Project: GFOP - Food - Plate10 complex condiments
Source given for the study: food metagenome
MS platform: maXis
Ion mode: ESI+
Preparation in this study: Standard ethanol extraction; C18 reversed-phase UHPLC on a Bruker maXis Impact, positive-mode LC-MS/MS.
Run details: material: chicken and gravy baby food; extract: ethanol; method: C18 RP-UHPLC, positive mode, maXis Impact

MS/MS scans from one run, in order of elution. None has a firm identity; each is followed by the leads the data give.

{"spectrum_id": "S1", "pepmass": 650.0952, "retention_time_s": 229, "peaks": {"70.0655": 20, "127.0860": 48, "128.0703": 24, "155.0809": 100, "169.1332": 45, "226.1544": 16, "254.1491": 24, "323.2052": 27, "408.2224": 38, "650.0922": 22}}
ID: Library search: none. No formula scored well. Fragments with one fitting formula: 70.0655 C4H8N+.

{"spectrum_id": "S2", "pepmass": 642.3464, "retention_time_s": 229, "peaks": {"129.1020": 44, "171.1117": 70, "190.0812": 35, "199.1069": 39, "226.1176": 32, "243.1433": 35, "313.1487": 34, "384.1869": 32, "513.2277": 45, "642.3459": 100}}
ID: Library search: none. No formula scored well.

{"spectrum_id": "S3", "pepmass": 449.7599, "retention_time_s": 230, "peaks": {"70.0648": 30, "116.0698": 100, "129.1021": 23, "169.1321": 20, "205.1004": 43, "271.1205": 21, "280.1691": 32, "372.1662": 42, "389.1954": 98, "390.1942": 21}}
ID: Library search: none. No formula scored well. Fragments with one fitting formula: 116.0698 C5H10NO2+, 70.0648 C4H8N+.

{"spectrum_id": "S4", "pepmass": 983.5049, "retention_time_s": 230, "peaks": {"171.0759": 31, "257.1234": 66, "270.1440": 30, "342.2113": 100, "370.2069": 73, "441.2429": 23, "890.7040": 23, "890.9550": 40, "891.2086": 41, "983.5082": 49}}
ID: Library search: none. No formula scored well.

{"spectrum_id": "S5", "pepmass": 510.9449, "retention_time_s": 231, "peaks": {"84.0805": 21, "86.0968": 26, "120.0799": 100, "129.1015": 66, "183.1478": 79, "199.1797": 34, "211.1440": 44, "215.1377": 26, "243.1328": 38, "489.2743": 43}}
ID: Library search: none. No formula scored well. Fragments with one fitting formula: 86.0968 C5H12N+, 84.0805 C5H10N+.

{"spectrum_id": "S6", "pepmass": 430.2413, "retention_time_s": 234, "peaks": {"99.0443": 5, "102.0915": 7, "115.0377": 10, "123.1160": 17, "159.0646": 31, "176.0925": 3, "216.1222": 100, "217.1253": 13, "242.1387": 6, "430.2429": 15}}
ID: [M+H]+ of C21H35NO8, probably COC(=O)CCC(=O)OCCN1C(C)(C)CC(OC(=O)CCC(=O)OC)CC1(C)C. Likely class: Carboxylic acids and derivatives.
Chance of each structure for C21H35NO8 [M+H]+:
COC(=O)CCC(=O)OCCN1C(C)(C)CC(OC(=O)CCC(=O)OC)CC1(C)C: 78%
something else: 22%
Peak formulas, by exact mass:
430.2429 = C21H36NO8+ precursor
242.1387 = C12H20NO4+ (C9H16O4 lost)
216.1222 = C10H18NO4+
159.0646 = C7H11O4+ (piece *CCOC(=O)CCC(=O)OC)
123.1160 = C9H15+
115.0377 = C5H7O3+ (piece *C(=O)CCC(=O)OC)
102.0915 = C5H12NO+
99.0443 = C5H7O2+

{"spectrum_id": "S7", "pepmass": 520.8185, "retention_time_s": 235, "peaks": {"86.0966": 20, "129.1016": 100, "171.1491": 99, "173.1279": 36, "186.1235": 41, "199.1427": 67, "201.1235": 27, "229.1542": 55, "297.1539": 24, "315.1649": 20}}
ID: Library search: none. No formula scored well. Fragments with one fitting formula: 86.0966 C5H12N+.

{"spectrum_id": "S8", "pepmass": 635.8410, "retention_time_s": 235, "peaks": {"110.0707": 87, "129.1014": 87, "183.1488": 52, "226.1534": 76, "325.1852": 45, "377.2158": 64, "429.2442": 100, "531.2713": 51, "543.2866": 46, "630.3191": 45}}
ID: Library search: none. No formula scored well.

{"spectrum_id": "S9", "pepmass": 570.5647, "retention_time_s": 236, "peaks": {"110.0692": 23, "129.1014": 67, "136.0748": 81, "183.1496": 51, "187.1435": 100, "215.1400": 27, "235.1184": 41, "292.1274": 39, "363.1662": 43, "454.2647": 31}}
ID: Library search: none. No formula scored well.

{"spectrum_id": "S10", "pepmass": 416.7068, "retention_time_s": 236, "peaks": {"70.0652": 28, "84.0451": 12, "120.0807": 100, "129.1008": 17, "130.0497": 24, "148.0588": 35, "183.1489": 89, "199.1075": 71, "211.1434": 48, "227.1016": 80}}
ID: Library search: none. No formula scored well. Fragments with one fitting formula: 130.0497 C5H8NO3+, 120.0807 C8H10N+, 84.0451 C4H6NO+, 70.0652 C4H8N+.

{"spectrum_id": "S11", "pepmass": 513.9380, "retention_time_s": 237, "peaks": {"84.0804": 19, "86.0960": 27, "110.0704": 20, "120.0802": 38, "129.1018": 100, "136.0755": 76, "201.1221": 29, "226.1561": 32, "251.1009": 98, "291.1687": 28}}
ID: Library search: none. No formula scored well. Fragments with one fitting formula: 86.0960 C5H12N+, 84.0804 C5H10N+.

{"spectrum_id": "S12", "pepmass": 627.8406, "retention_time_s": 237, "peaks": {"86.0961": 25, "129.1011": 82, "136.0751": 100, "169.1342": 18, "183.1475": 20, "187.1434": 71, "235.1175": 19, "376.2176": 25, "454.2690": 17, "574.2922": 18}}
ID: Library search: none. No formula scored well. Fragments with one fitting formula: 86.0961 C5H12N+.

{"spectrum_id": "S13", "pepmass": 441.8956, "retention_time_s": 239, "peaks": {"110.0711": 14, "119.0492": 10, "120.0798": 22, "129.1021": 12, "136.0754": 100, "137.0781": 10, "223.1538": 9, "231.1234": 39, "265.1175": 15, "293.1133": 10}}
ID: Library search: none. No formula scored well.

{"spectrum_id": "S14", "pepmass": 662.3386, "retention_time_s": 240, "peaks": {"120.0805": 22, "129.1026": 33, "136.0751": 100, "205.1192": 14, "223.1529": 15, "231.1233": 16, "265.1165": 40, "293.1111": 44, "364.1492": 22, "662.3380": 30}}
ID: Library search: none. No formula scored well.

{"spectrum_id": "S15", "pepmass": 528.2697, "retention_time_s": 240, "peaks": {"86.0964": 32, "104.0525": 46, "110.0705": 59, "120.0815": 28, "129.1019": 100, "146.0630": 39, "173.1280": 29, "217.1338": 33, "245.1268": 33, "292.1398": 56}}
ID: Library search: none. No formula scored well. Fragments with one fitting formula: 120.0815 C8H10N+, 86.0964 C5H12N+.

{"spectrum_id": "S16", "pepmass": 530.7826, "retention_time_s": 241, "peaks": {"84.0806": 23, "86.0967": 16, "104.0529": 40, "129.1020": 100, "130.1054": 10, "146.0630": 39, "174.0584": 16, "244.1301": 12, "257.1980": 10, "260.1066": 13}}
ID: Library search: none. No formula scored well. Fragments with one fitting formula: 86.0967 C5H12N+, 84.0806 C5H10N+.

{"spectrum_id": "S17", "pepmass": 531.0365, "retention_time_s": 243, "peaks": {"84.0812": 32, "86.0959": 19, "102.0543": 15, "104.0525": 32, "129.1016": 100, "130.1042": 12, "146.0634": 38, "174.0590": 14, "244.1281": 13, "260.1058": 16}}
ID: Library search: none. No formula scored well. Fragments with one fitting formula: 102.0543 C4H8NO2+, 86.0959 C5H12N+, 84.0812 C5H10N+.

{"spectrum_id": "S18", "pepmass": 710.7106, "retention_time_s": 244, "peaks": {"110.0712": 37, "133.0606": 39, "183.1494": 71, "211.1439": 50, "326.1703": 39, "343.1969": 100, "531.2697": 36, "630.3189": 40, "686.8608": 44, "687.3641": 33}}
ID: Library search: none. No formula scored well.

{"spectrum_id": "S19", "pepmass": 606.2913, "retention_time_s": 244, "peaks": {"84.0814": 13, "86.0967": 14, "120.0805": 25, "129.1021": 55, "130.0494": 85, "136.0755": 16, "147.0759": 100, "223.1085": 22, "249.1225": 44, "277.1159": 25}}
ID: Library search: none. No formula scored well. Fragments with one fitting formula: 147.0759 C5H11N2O3+, 86.0967 C5H12N+, 84.0814 C5H10N+.

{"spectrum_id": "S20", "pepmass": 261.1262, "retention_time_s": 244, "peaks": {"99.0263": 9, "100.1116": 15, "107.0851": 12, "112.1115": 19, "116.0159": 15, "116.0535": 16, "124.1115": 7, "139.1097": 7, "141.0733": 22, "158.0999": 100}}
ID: [M+H]+ of C11H20N2O3S; probably 2-[(2-pentyl-1,3-thiazolidine-4-carbonyl)amino]acetic acid, CCCCCC1NC(C(=O)NCC(=O)O)CS1 or a near isomer. Likely class: Carboxylic acids and derivatives.
Chance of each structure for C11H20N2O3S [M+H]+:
2-[(2-pentyl-1,3-thiazolidine-4-carbonyl)amino]acetic acid, CCCCCC1NC(C(=O)NCC(=O)O)CS1: 75%
something else: 25%
Peak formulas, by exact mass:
158.0999 = C8H16NS+ (C3H5NO3 lost)
141.0733 = C8H13S+ (C3H8N2O3 lost)
124.1115 = C8H14N+ (C3H7NO3S lost)
116.0535 = C5H10NS+ (C6H11NO3 lost)
116.0159 = C4H6NOS+ (C7H15NO2 lost)
112.1115 = C7H14N+ (C4H7NO3S lost)
107.0851 = C8H11+ (C3H10N2O3S lost)
100.1116 = C6H14N+ (C5H7NO3S lost)
99.0263 = C5H7S+ (C6H14N2O3 lost)

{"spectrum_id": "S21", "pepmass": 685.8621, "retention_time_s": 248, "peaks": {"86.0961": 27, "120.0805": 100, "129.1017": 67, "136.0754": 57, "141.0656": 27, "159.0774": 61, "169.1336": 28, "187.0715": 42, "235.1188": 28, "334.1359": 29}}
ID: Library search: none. No formula scored well. Fragments with one fitting formula: 86.0961 C5H12N+.

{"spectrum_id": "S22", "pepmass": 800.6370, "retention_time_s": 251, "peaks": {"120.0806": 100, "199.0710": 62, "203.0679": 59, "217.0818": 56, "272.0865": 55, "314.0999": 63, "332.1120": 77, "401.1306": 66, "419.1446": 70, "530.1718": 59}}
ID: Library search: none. No formula scored well. Fragments with one fitting formula: 120.0806 C8H10N+.

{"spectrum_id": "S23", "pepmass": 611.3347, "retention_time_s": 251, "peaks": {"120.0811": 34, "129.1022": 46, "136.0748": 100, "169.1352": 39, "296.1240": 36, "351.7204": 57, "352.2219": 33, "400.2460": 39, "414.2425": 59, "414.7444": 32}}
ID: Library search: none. No formula scored well. Fragments with one fitting formula: 120.0811 C8H10N+.

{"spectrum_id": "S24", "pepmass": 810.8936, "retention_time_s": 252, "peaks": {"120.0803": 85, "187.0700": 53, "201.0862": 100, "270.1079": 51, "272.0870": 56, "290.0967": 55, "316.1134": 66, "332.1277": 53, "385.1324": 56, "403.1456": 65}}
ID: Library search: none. No formula scored well.

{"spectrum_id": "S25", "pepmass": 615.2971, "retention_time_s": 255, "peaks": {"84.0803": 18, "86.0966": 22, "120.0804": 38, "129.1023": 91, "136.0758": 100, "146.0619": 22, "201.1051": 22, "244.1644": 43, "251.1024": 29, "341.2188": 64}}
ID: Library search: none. No formula scored well. Fragments with one fitting formula: 86.0966 C5H12N+, 84.0803 C5H10N+.

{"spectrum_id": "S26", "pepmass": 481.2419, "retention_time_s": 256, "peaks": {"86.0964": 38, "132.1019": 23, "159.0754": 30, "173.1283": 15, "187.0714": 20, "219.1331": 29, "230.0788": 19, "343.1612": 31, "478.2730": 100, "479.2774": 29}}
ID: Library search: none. No formula scored well. Fragments with one fitting formula: 86.0964 C5H12N+.

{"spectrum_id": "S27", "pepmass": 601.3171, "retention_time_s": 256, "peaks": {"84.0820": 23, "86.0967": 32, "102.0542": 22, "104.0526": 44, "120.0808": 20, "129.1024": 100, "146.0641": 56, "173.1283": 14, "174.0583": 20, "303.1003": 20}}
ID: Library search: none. No formula scored well. Fragments with one fitting formula: 120.0808 C8H10N+, 102.0542 C4H8NO2+, 86.0967 C5H12N+, 84.0820 C5H10N+.

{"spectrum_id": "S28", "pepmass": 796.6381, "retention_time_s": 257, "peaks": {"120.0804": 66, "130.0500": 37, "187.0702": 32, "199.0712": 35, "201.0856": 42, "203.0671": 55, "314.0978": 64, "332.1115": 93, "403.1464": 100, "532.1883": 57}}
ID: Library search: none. No formula scored well. Fragments with one fitting formula: 130.0500 C5H8NO3+.

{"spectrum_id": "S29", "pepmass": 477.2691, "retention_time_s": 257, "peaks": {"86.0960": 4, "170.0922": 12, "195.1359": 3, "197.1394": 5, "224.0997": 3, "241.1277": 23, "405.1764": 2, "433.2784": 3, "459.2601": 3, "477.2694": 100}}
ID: C24H37N4O6+; most likely C24H36N4O6 as [M+H]+. No structure assigned.
Peak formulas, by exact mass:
477.2694 = C24H37N4O6+ precursor
459.2601 = C24H35N4O5+ (H2O lost)
433.2784 = C23H37N4O4+ (CO2 lost)
405.1764 = C19H25N4O6+ (C5H12 lost)
197.1394 = C9H17N4O+
170.0922 = C7H12N3O2+
86.0960 = C5H12N+

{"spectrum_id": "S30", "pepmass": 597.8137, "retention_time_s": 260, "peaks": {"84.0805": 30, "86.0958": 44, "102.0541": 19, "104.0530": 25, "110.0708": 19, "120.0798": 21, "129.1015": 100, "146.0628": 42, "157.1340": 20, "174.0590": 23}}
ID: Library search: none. No formula scored well. Fragments with one fitting formula: 102.0541 C4H8NO2+, 86.0958 C5H12N+, 84.0805 C5H10N+.

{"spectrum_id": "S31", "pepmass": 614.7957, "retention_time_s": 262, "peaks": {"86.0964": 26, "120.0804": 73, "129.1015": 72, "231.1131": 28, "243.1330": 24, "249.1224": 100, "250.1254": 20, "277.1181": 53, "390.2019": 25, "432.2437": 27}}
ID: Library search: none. No formula scored well. Fragments with one fitting formula: 86.0964 C5H12N+.

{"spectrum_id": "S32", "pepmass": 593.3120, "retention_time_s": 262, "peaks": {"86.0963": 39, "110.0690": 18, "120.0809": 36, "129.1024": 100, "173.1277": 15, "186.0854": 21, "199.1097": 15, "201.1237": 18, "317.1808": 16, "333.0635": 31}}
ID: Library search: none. No formula scored well. Fragments with one fitting formula: 120.0809 C8H10N+, 86.0963 C5H12N+.

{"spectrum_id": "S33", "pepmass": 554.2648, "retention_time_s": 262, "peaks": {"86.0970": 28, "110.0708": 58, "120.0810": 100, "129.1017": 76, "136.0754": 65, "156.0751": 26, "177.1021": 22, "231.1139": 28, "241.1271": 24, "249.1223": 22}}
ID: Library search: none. No formula scored well. Fragments with one fitting formula: 120.0810 C8H10N+, 86.0970 C5H12N+.

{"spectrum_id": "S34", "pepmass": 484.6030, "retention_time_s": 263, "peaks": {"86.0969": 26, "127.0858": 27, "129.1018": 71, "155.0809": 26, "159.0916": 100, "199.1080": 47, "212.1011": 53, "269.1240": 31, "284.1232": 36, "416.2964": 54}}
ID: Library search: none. No formula scored well. Fragments with one fitting formula: 86.0969 C5H12N+.
